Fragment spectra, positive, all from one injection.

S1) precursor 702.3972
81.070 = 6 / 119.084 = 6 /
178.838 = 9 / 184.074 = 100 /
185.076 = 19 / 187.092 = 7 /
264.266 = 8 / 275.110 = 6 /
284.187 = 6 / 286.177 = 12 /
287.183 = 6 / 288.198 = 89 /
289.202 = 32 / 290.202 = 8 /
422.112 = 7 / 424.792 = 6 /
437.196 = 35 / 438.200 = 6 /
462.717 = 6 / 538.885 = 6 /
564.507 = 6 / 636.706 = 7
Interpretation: By mass alone: 81.070 C6H9+. Observed at 6.3 min.

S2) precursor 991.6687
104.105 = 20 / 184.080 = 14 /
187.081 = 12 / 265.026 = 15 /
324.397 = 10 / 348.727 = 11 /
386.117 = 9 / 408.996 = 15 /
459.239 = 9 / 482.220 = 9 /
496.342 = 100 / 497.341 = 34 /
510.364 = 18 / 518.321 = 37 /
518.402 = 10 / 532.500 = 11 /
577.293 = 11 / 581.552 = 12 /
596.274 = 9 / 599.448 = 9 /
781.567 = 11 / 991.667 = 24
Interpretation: The ion is C48H101N2O14P2+. A better scan would help confirm this. Observed at 6.8 min.

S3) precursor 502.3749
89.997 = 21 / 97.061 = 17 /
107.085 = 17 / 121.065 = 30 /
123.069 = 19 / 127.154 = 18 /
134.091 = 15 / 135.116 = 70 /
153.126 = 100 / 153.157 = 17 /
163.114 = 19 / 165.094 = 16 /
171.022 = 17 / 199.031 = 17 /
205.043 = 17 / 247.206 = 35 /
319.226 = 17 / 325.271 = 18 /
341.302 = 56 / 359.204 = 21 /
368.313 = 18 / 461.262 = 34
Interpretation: Tentative composition C27H52NO7+. Observed at 7.4 min.
Peak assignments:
- m/z 107.085 C8H11+
- m/z 121.065 C8H9O+
- m/z 135.116 C10H15+
- m/z 153.126 C10H17O+
- m/z 247.206 C17H27O+
- m/z 325.271 C20H37O3+
- m/z 341.302 C21H41O3+
- m/z 359.204 C18H31O7+
- m/z 368.313 C22H42NO3+

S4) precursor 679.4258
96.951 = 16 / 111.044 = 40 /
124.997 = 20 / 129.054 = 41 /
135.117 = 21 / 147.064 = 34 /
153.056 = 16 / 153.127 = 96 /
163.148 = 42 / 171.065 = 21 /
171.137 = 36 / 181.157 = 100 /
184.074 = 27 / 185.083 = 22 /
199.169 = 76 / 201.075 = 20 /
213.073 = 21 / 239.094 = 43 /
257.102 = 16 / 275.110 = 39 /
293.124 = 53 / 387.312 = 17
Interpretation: Tentatively CCCCCCCCCC(CC(=O)OC(CCCCCCC)CC(=O)O)OC1OC(C)C(O)C(O)C1OC1OC(C)C(O)C(O)C1O or a related isomer (C34H62O13, [M+H]+). Likely class: Fatty Acyls. Observed at 7.6 min.
Peak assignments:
- m/z 111.044 C6H7O2+
- m/z 129.054 C6H9O3+
- m/z 135.117 C10H15+
- m/z 147.064 C6H11O4+
- m/z 153.127 C10H17O+
- m/z 163.148 C12H19+
- m/z 171.065 C8H11O4+
- m/z 171.137 C10H19O2+
- m/z 181.157 C12H21O+
- m/z 199.169 C12H23O2+
- m/z 201.075 C9H13O5+
- m/z 257.102 C12H17O6+
- m/z 275.110 C12H19O7+
- m/z 293.124 C12H21O8+
- m/z 387.312 C22H43O5+
Candidates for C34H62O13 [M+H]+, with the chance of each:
- CCCCCCCCCC(CC(=O)OC(CCCCCCC)CC(=O)O)OC1OC(C)C(O)C(O)C1OC1OC(C)C(O)C(O)C1O (0.17)
- CCCCCCCCCC(CC(=O)O)OC(=O)CC(CCCCCCC)OC1OC(C)C(O)C(O)C1OC1OC(C)C(O)C(O)C1O (0.14)
- not listed (0.69)

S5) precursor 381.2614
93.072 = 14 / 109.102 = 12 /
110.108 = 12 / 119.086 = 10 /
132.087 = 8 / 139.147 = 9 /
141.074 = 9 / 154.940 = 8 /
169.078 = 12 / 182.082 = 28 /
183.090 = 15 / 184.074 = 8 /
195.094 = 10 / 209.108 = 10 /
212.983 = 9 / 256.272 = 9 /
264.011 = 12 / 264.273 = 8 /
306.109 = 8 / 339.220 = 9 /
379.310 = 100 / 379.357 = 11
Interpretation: By mass alone: 139.147 C10H19+, 119.086 C9H11+. Observed at 7.9 min.

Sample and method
Organism listed for the study: Homo sapiens
Acquired on: maXis
Preparation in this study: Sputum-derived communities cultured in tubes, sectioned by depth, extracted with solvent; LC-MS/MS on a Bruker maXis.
This injection: material: sputum culture section
Project: 3D WinCF Tubes
MassIVE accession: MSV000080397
